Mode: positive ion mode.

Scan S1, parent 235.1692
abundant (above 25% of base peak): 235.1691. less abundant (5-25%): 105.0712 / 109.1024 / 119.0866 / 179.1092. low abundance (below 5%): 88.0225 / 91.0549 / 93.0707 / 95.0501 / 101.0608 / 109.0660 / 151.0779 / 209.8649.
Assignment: The ion is C15H23O2+. Estimated probability 1.00. Retention time: 22 s.
Fragment ions: 235.1691 = precursor; 119.0866 = C9H11+; 109.1024 = C8H13+; 109.0660 = C7H9O+; 105.0712 = C8H9+; 101.0608 = C5H9O2+; 95.0501 = C6H7O+; 93.0707 = C7H9+; 91.0549 = C7H7+

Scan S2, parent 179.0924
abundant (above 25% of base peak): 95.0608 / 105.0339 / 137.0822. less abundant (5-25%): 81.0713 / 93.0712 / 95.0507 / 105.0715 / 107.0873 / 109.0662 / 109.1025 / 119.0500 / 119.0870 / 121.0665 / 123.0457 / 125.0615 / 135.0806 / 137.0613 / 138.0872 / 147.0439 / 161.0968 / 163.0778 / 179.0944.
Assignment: C8H11N4O+; most likely C8H10N4O as [M+H]+. No structure assigned. This scan alone may not settle the call. Estimated probability 0.78. Retention time: 17 s.
Fragment ions: 179.0944 = precursor; 147.0439 = C7H5N3O+•; 137.0822 = C6H9N4+; 135.0806 = C7H9N3+•; 95.0608 = C5H7N2+

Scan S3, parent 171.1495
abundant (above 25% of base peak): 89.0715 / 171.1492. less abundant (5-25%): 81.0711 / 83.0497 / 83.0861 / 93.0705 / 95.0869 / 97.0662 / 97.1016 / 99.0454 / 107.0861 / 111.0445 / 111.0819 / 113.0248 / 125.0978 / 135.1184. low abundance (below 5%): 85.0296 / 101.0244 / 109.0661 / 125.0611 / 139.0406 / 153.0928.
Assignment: C9H19N2O+; most likely C9H18N2O as [M+H]+. No structure assigned. Estimated probability 0.87. Retention time: 20 s.
Fragment ions: 171.1492 = precursor; 107.0861 = C8H11+; 97.1016 = C7H13+; 93.0705 = C7H9+; 89.0715 = C3H9N2O+; 83.0861 = C6H11+; 83.0497 = C5H7O+; 81.0711 = C6H9+
Chance of each structure for C9H18N2O [M+H]+: 3-Cyclohexyl-1,1-dimethylurea, CN(C)C(=O)NC1CCCCC1 0.24; 1-Cyclohexyl-3-ethylurea, CCNC(=O)NC1CCCCC1 0.05; not listed 0.71

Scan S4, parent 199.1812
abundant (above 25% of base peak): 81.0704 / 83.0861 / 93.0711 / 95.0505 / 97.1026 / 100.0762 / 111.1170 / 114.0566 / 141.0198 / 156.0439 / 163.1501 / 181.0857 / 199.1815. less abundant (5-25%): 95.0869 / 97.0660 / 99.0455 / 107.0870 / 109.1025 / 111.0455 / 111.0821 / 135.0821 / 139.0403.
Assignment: Best ion formula, uncertain: C11H23N2O+. This ion alone may not settle the call. Retention time: 18 s.

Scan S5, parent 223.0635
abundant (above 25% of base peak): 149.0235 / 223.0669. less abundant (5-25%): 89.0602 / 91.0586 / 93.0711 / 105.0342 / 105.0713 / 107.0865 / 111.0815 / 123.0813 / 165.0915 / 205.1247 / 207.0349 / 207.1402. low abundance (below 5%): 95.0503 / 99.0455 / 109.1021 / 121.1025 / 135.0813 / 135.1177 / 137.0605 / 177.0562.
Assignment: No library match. No formula scored well. Low-mass fragments fit 135.0813 C9H11O+, 89.0602 C4H9O2+. Retention time: 25 s.

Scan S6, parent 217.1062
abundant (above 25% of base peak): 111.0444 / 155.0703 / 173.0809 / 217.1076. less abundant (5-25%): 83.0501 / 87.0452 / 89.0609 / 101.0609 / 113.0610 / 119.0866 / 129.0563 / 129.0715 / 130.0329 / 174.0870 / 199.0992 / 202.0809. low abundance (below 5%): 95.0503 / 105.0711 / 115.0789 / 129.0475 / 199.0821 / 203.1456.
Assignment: Best ion formula, uncertain: C9H14N4NaO+. The call may need more than this one scan. Retention time: 27 s.

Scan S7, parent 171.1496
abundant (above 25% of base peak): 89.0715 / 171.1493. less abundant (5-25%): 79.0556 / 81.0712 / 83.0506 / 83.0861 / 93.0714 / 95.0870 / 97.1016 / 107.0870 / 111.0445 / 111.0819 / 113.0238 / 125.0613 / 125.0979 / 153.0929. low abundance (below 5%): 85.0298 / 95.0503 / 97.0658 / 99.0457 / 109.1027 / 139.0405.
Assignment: C9H19N2O+; most likely C9H18N2O as [M+H]+. No structure assigned. Estimated probability 0.88. Retention time: 26 s.
Fragment ions: 171.1493 = precursor; 97.1016 = C7H13+; 97.0658 = C6H9O+; 89.0715 = C3H9N2O+; 83.0861 = C6H11+; 81.0712 = C6H9+
Chance of each structure for C9H18N2O [M+H]+: 3-Cyclohexyl-1,1-dimethylurea, CN(C)C(=O)NC1CCCCC1 0.24; 1-Cyclohexyl-3-ethylurea, CCNC(=O)NC1CCCCC1 0.05; not listed 0.71

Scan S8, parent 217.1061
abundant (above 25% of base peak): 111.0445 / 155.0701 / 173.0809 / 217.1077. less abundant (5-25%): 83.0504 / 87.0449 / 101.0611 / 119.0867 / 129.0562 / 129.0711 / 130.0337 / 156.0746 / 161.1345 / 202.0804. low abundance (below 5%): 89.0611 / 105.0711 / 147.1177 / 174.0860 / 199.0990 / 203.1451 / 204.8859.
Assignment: Best ion formula, uncertain: C9H14N4NaO+. The call may need more than this one scan. Retention time: 22 s.

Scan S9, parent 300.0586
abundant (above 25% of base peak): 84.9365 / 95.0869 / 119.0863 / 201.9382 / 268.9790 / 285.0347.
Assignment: Likely siloxane background ion. This scan alone may not settle the call. Estimated probability 0.93. Retention time: 24 s.

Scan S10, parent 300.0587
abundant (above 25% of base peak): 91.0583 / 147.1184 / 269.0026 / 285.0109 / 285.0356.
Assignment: Likely siloxane background ion. This scan alone may not settle the call. Estimated probability 0.93. Retention time: 18 s.

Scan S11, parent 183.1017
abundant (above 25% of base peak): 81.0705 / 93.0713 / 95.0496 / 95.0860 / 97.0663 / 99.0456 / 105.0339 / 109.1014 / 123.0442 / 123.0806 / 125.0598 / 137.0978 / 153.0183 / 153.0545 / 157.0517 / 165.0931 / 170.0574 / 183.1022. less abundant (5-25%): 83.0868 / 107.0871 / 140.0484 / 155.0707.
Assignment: C10H15O3+; most likely C10H14O3 as [M+H]+. No structure assigned. Estimated probability 0.84. Retention time: 21 s.
Fragment ions: 183.1022 = precursor; 155.0707 = C8H11O3+; 153.0545 = C8H9O3+; 125.0598 = C7H9O2+; 123.0806 = C8H11O+; 123.0442 = C7H7O2+; 109.1014 = C8H13+; 105.0339 = C7H5O+; 95.0860 = C7H11+; 95.0496 = C6H7O+; 81.0705 = C6H9+

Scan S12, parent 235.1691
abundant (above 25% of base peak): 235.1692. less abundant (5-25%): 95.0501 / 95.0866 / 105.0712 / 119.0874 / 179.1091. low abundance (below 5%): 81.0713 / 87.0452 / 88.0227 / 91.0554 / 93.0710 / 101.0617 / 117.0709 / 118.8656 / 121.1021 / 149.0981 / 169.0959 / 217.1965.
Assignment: The ion is C15H23O2+. Retention time: 27 s.

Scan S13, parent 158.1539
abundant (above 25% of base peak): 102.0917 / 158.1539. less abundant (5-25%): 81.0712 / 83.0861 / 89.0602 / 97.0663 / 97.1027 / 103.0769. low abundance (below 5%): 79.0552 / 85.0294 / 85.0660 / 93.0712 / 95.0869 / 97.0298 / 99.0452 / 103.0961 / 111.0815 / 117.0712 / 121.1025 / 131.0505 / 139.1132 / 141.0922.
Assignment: C9H20NO+; most likely C9H19NO as [M+H]+. No structure assigned. Estimated probability 0.85. Retention time: 25 s.
Fragment ions: 158.1539 = precursor; 102.0917 = C5H12NO+; 85.0660 = C5H9O+; 83.0861 = C6H11+; 79.0552 = C6H7+

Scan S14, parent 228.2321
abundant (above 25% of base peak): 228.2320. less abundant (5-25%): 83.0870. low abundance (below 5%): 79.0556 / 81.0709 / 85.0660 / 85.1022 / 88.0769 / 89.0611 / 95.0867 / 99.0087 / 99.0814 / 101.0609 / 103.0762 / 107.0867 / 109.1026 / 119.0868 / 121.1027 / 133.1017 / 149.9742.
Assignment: Best ion formula, uncertain: C14H30NO+. This scan alone may not settle the call. Retention time: 27 s.

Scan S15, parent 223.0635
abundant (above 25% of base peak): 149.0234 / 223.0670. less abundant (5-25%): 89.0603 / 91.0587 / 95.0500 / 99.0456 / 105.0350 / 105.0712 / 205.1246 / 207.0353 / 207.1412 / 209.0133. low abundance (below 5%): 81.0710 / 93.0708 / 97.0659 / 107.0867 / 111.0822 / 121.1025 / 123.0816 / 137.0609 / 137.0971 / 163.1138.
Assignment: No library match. No formula scored well. Low-mass fragments fit 95.0500 C6H7O+, 89.0603 C4H9O2+. Retention time: 19 s.

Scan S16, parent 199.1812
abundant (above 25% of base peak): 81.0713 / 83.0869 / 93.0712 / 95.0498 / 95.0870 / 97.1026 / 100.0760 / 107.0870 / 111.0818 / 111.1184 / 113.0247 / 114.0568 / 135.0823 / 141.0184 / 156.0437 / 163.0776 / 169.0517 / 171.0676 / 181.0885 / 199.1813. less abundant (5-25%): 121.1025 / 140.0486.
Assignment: Best ion formula, uncertain: C11H23N2O+. This ion alone may not settle the call. Retention time: 23 s.

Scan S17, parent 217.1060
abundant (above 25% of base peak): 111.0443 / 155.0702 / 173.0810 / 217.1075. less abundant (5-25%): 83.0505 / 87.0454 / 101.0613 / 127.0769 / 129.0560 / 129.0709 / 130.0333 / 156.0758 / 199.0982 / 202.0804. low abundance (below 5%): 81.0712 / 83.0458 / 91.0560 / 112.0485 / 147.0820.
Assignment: Best ion formula, uncertain: C9H14N4NaO+. The call may need more than this one scan. Retention time: 16 s.

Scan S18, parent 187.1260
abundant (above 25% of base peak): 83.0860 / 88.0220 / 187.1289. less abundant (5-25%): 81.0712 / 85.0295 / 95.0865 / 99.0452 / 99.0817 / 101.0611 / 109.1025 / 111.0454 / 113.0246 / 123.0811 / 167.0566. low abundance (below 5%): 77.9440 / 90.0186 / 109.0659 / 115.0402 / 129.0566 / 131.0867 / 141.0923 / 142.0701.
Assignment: Likely 3-cyclohexyl-1,1-dimethylthiourea, CN(C)C(=S)NC1CCCCC1 (C9H18N2S, [M+H]+). This scan alone may not settle the call. Estimated probability 0.71. Retention time: 17 s.
Fragment ions: 187.1289 = precursor; 109.1025 = C8H13+; 95.0865 = C7H11+; 88.0220 = C3H6NS+; 83.0860 = C6H11+ from *C1CCCCC1
Chance of each structure for C9H18N2S [M+H]+: 3-cyclohexyl-1,1-dimethylthiourea, CN(C)C(=S)NC1CCCCC1 0.71; not listed 0.29

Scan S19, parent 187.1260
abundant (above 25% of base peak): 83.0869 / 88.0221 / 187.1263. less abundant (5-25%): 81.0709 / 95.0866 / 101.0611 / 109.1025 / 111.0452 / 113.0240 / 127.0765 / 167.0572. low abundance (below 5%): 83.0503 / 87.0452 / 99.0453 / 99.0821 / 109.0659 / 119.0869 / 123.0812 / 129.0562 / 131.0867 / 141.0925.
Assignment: C9H19N2S+; most likely C9H18N2S as [M+H]+. No structure assigned. This scan alone may not settle the call. Estimated probability 0.87. Retention time: 22 s.
Fragment ions: 187.1263 = precursor; 109.1025 = C8H13+; 95.0866 = C7H11+; 88.0221 = C3H6NS+; 81.0709 = C6H9+
Chance of each structure for C9H18N2S [M+H]+: 3-cyclohexyl-1,1-dimethylthiourea, CN(C)C(=S)NC1CCCCC1 0.23; not listed 0.77

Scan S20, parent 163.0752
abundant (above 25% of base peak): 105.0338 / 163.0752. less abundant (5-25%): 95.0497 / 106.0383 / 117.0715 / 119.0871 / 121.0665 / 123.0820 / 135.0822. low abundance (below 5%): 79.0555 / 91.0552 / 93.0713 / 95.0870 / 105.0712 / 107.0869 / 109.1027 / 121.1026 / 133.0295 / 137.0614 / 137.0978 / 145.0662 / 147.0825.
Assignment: The ion is C10H11O2+. This scan alone may not settle the call. Estimated probability 0.97. Retention time: 17 s.
Fragment ions: 163.0752 = precursor; 107.0869 = C8H11+; 105.0712 = C8H9+; 105.0338 = C7H5O+; 95.0497 = C6H7O+
Chance of each structure for C10H10O2 [M+H]+: Benzoylacetone, CC(=O)CC(=O)c1ccccc1 0.24; Allyl benzoate, C=CCOC(=O)c1ccccc1 0.06; not listed 0.70

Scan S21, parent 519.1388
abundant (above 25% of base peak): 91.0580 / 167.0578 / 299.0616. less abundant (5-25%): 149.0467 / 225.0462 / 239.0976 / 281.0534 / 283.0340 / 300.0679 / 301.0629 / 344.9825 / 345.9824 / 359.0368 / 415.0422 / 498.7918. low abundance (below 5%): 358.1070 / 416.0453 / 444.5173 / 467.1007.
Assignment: Likely siloxane background ion. Estimated probability 0.95. Retention time: 27 s.

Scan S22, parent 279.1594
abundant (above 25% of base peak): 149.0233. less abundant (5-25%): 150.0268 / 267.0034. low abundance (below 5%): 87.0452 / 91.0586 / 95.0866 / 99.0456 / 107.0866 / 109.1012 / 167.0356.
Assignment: C16H23O4+; most likely C16H22O4 as [M+H]+. No structure assigned. Likely class: Benzene and substituted derivatives. Estimated probability 0.97. Retention time: 20 s.
Fragment ions: 149.0233 = C8H5O3+
Chance of each structure for C16H22O4 [M+H]+: Dibutyl phthalate, CCCCOC(=O)c1ccccc1C(=O)OCCCC 0.30; Diisobutyl phthalate, CC(C)COC(=O)c1ccccc1C(=O)OCC(C)C 0.08; not listed 0.62

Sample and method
Source given for the study: environmental samples
Acquired on: Q-Exactive
Preparation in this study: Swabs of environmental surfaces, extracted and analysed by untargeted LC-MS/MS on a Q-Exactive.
Material: environmental swab
Setting: human habitat
Data set: MS Human Habitat Group 2
Repository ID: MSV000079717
